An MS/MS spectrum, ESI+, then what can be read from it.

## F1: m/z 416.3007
57.0705;9 [C4H9+]
58.9207;5
74.0970;100 [C4H12N+]
80.8780;5
122.9370;6
170.1185;6 [C9H16NO2+]
324.1345;10
352.1282;14
398.1337;14
Call: Best ion formula, uncertain: C22H42NO6+. (p = 0.68). tR 524 s.

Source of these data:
Organism: Synechococcus sp. PCC 7502
Mass spectrometer: Q Exactive HF
Run details: material: culture supernatant; setting: shaking flask culture; extract: solid phase extraction
Dataset: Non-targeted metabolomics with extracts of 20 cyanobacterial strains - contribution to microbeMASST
Tags: Cyanobacteria, Non-targeted metabolomics
